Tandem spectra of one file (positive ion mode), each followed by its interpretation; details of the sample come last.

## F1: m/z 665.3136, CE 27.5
61.0292 4 C2H5O2+
67.0549 5 C5H7+
69.0342 2 C4H5O+
73.0291 3 C3H5O2+
79.0549 4 C6H7+
81.0705 2 C6H9+
85.0288 4 C4H5O2+
93.0703 5 C7H9+
97.0288 4 C5H5O2+
107.0858 3 C8H11+
135.1167 5 C10H15+
439.1929 8 C20H32NaO9+
467.1871 6
665.3126 100 C32H50NaO13+ precursor
What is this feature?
Likely formula C32H50O13 ([M+Na]+, ion C32H50NaO13+). (p = 0.76).

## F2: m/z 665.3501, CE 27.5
61.0292 4 C2H5O2+
67.0549 5 C5H7+
69.0342 2 C4H5O+
73.0291 2 C3H5O2+
79.0549 2 C6H7+
81.0705 6 C6H9+
85.0290 4 C4H5O2+
91.0396 2 C3H7O3+
93.0703 5 C7H9+
97.0289 4 C5H5O2+
107.0861 2 C8H11+
149.1323 4 C11H17+
453.2089 15 C21H34NaO9+
665.3496 100 C33H54NaO12+ precursor
What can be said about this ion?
Likely formula C33H54O12 ([M+Na]+, ion C33H54NaO12+). (p = 0.78).

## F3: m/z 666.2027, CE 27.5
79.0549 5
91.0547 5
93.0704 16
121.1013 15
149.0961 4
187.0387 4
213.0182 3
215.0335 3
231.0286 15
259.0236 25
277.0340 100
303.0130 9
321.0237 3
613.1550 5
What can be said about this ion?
Candidate ion formulas, none certain: C30H36NO16+ (score 0.90, explains 97%). The first would be C30H32O16 as [M+NH4]+. Assuming C30H36NO16+: fragments: 613.1550 C30H29O14+, 277.0340 C13H9O7+, 259.0236 C13H7O6+, 231.0286 C12H7O5+, 121.1013 C9H13+, 93.0704 C7H9+, 91.0547 C7H7+, 79.0549 C6H7+.

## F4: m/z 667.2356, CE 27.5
137.0603 1 C8H9O2+
176.0449 1
205.0473 1 C9H10NaO4+
249.0746 1 C11H14NaO5+
425.1202 3 C21H22NaO8+
440.1434 7 C22H25NaO8+•
441.1494 1
619.2147 1 C32H36NaO11+ loss of CH4O2
667.2353 100 C33H40NaO13+ precursor
What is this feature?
Tentatively COc1cc(C(O)C(CO)Oc2c(OC)cc(C3OCC4C(c5cc(OC)c(O)c(OC)c5)OCC34)cc2OC)cc(OC)c1O or a related isomer (C33H40O13, [M+Na]+). Class: Furanoid lignans. (p = 0.52).
Ranked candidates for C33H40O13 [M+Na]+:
- COc1cc(C(O)C(CO)Oc2c(OC)cc(C3OCC4C(c5cc(OC)c(O)c(OC)c5)OCC34)cc2OC)cc(OC)c1O: 23%
- COc1cc(C2OCC3C(c4cc(OC)c(OC(CO)C(O)c5ccc(OC)c(O)c5OC)c(OC)c4)OCC23)cc(OC)c1O: 13%
- something else: 64%

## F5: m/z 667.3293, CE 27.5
61.0293 4 C2H5O2+
67.0549 3 C5H7+
69.0343 2 C4H5O+
73.0291 2 C3H5O2+
79.0549 3 C6H7+
81.0342 3 C5H5O+
81.0705 3 C6H9+
85.0290 5 C4H5O2+
91.0547 3 C7H7+
101.0236 2 C4H5O3+
135.1168 3 C10H15+
439.1943 5 C20H32NaO9+
469.2047 8 C21H34NaO10+
667.3293 100 C32H52NaO13+ precursor
Annotation?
Likely formula C32H52O13 ([M+Na]+, ion C32H52NaO13+). (p = 0.74).

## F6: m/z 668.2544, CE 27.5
93.0704 4 C7H9+
97.0288 8 C5H5O2+
107.0861 6 C8H11+
109.0287 4
109.1017 4
121.1015 4 C9H13+
127.0391 6 C6H7O3+
143.0338 7 C6H7O4+
149.1322 4 C11H17+
153.0181 100 C7H5O4+
171.0285 15 C7H7O5+
229.1434 4
297.0604 7 C13H13O8+
467.0788 4
What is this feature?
Tentative composition C31H42NO15+. (p = 0.84).

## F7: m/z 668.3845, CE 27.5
67.0550 66 C5H7+
81.0341 47 C5H5O+
81.0704 13 C6H9+
83.0860 18 C6H11+
91.0545 16 C7H7+
95.0496 15 C6H7O+
105.0701 12 C8H9+
109.1015 62 C8H13+
119.0858 12 C9H11+
173.1172 17 C9H17O3+
193.1223 20 C12H17O2+
229.1433 90 C12H21O4+
267.1586 85 C15H23O4+
421.2585 100
Best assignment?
Likely formula C31H54O14 ([M+NH4]+, ion C31H58NO14+). (p = 0.76).

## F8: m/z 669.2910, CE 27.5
407.2260 5
419.1840 4 C24H25N3O4+•
421.2035 3 C27H25N4O+
433.2032 13
434.2124 6 C30H28NO2+
435.2185 7
449.1960 7
463.2118 4
521.2610 7
522.2255 4
523.2309 3 C28H33N3O7+•
549.2499 5
609.2692 16 C35H37N4O6+ loss of C2H4O2
669.2907 100 C37H41N4O8+ precursor
Which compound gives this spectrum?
Tentative composition C37H41N4O8+. (p = 0.70).

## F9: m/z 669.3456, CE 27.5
61.0292 4 C2H5O2+
67.0550 5 C5H7+
71.0499 3 C4H7O+
73.0290 3 C3H5O2+
79.0548 3 C6H7+
85.0289 4 C4H5O2+
91.0548 2 C7H7+
93.0703 4 C7H9+
97.0289 3 C5H5O2+
109.1014 2 C8H13+
135.1167 4 C10H15+
439.1935 9 C20H32NaO9+
471.2207 7 C21H36NaO10+
669.3445 100 C32H54NaO13+ precursor
Best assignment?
Likely formula C32H54O13 ([M+Na]+, ion C32H54NaO13+). (p = 0.85).

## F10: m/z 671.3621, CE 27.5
55.0551 42 C4H7+
67.0550 42 C5H7+
79.0549 44 C6H7+
81.0341 71 C5H5O+
81.0705 53 C6H9+
91.0547 38 C7H7+
93.0704 36 C7H9+
95.0496 40 C6H7O+
97.1016 35 C7H13+
267.1588 36 C15H23O4+
367.2267 32 C24H31O3+
385.2375 48 C24H33O4+
459.2742 100 C27H39O6+
477.2841 82 C27H41O7+
What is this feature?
Likely formula C34H54O13 ([M+H]+, ion C34H55O13+). (p = 0.76).

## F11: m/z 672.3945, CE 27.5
67.0550 31 C5H7+
69.0706 10 C5H9+
79.0549 34 C6H7+
81.0705 36 C6H9+
91.0547 24 C7H7+
93.0704 36 C7H9+
95.0860 12 C7H11+
105.0702 16 C8H9+
107.0858 15 C8H11+
147.1166 12 C11H15+
171.1168 10 C13H15+
269.1745 20 C15H25O4+
281.1744 23 C16H25O4+
475.3052 100 C28H43O6+
Which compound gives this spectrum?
Likely formula C34H54O12 ([M+NH4]+, ion C34H58NO12+). (p = 0.87).

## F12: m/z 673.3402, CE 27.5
61.0292 4 C2H5O2+
67.0550 7 C5H7+
73.0291 4 C3H5O2+
81.0341 5 C5H5O+
81.0704 3 C6H9+
85.0289 5 C4H5O2+
91.0547 3 C7H7+
93.0703 3 C7H9+
97.0288 4 C5H5O2+
109.1015 6 C8H13+
283.1514 4 C13H24NaO5+
413.1773 11 C18H30NaO9+
501.2305 10 C22H38NaO11+
673.3398 100 C31H54NaO14+ precursor
Best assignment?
Likely formula C31H54O14 ([M+Na]+, ion C31H54NaO14+). (p = 0.83).

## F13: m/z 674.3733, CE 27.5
55.0551 16 C4H7+
67.0549 34 C5H7+
79.0548 23 C6H7+
81.0705 33 C6H9+
91.0547 24 C7H7+
93.0703 22 C7H9+
95.0495 17 C6H7O+
105.0702 20 C8H9+
107.0858 19 C8H11+
109.1014 15 C8H13+
133.1010 14 C10H13+
385.2368 24
459.2737 100
477.2842 88 C27H41O7+
What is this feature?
Likely formula C33H52O13 ([M+NH4]+, ion C33H56NO13+). (p = 0.75).

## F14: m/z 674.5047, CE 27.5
55.0551 6 C4H7+
57.0707 39 C4H9+
67.0550 9 C5H7+
71.0863 26 C5H11+
73.0655 9 C4H9O+
81.0704 7 C6H9+
85.1018 20 C6H13+
87.0446 11 C4H7O2+
89.0602 100 C4H9O2+
117.0913 8 C6H13O2+
133.0860 56 C6H13O3+
155.1792 6 C11H23+
177.1122 20 C8H17O4+
243.2317 8 C15H31O2+
Identity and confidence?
Tentatively CCCCCCCCCCCOCCOCCOCCOCCOCCOCCOCCOCCOCCOCCOCCO or a related isomer (C33H68O12, [M+NH4]+). Class: Organooxygen compounds. (p = 0.63).
Ranked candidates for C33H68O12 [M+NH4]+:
- CCCCCCCCCCCOCCOCCOCCOCCOCCOCCOCCOCCOCCOCCOCCO: 63%
- something else: 37%

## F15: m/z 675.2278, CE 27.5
79.0185 3
81.0341 3
97.0288 6 C5H5O2+
107.0859 5 C8H11+
109.0287 3
127.0390 7 C6H7O3+
133.1012 27 C10H13+
137.0960 14 C9H13O+
143.0339 5 C6H7O4+
153.0181 100 C7H5O4+
171.0287 16 C7H7O5+
191.1429 13 C13H19O+
297.0598 5 C13H13O8+
467.0821 4
What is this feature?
Likely formula C33H38O15 ([M+H]+, ion C33H39O15+). (p = 0.74).

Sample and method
Organism listed for the study: Stachyurus yunnanensis
Instrument: Q Exactive
Project: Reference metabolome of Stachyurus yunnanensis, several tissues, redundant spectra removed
